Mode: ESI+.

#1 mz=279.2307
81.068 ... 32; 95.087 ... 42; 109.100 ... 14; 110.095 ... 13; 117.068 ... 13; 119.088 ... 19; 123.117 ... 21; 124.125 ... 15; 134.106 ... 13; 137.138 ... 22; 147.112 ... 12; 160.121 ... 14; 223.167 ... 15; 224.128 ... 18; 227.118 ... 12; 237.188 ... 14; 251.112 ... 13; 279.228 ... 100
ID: Ion formula probably C18H31O2+. Some main peaks are unassigned, so the spectrum may be mixed. Retention 5.4 min.

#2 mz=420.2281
124.038 ... 5 = C6H6NO2+; 130.066 ... 29 = C9H8N+; 166.086 ... 34 = C9H12NO2+; 175.146 ... 5; 180.102 ... 17 = C10H14NO2+; 188.095 ... 5; 221.114 ... 6; 227.133 ... 6; 255.167 ... 5 = C13H23N2O3+; 271.061 ... 7; 291.168 ... 21 = C16H23N2O3+; 292.177 ... 7; 295.143 ... 100 = C18H19N2O2+; 295.207 ... 7 = C21H27O+; 296.143 ... 11 = C22H18N+; 303.176 ... 12 = C22H23O+; 334.207 ... 7; 337.184 ... 5
ID: Ion formula probably C25H30N3O3+. This scan alone may not settle the call. (p = 0.80). Retention 5.3 min.

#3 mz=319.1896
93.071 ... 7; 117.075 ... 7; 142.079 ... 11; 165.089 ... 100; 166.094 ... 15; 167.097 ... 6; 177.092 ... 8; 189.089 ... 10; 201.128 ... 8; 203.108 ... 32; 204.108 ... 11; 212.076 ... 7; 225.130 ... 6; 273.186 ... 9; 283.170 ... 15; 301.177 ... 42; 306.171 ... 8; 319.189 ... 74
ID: Likely formula C19H26O4 ([M+H]+, ion C19H27O4+). Retention 5.5 min.

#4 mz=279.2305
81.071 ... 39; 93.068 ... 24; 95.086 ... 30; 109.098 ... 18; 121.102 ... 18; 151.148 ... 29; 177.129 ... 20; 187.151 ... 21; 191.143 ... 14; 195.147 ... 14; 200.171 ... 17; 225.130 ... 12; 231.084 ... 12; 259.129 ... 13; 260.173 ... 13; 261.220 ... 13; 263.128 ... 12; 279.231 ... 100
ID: The ion is C18H31O2+. Retention 5.4 min.

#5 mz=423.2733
95.085 ... 10 = C7H11+; 99.044 ... 9 = C5H7O2+; 130.064 ... 80; 145.101 ... 13 = C11H13+; 147.119 ... 9; 168.100 ... 26; 171.118 ... 10; 180.103 ... 17; 195.137 ... 13 = C12H19O2+; 293.185 ... 36; 333.222 ... 11 = C24H29O+; 341.246 ... 38 = C23H33O2+; 351.229 ... 20 = C24H31O2+; 369.247 ... 10; 387.250 ... 18 = C24H35O4+; 405.263 ... 100 = C24H37O5+; 406.268 ... 34; 423.276 ... 82 = C24H39O6+ precursor
ID: Ion formula probably C24H39O6+. This scan alone may not settle the call. (p = 0.81). Retention 5.4 min.

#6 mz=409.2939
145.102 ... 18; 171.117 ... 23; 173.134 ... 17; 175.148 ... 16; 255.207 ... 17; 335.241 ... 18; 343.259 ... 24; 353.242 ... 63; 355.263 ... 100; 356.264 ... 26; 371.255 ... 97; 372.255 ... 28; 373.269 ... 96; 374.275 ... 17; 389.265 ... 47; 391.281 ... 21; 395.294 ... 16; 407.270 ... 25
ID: [M+H]+ of C24H40O5; probably Muricholic acid, CC(CCC(=O)O)C1CCC2C3C(O)C(O)C4CC(O)CCC4(C)C3CCC12C or a near isomer. Retention 5.5 min.

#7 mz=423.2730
95.086 ... 8 = C7H11+; 130.064 ... 51; 131.087 ... 6; 133.101 ... 7 = C10H13+; 159.116 ... 9 = C12H15+; 168.103 ... 7; 180.102 ... 17; 215.141 ... 8 = C15H19O+; 293.185 ... 26; 341.247 ... 27 = C23H33O2+; 342.251 ... 7; 351.229 ... 19 = C24H31O2+; 359.257 ... 7 = C23H35O3+; 369.243 ... 12 = C24H33O3+; 387.256 ... 9; 405.261 ... 100 = C24H37O5+; 406.263 ... 18; 423.273 ... 93 = C24H39O6+ precursor
ID: Ion formula probably C24H39O6+. This scan alone may not settle the call. (p = 0.81). Retention 5.4 min.

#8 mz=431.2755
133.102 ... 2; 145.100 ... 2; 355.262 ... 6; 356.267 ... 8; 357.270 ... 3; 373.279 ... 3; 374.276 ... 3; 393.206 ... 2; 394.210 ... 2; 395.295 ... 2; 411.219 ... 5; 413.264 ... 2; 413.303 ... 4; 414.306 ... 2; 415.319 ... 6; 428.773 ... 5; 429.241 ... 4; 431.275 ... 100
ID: Ion formula probably C24H40NaO5+. Retention 5.6 min.

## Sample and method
Species: Mus musculus
Instrument: maXis
Preparation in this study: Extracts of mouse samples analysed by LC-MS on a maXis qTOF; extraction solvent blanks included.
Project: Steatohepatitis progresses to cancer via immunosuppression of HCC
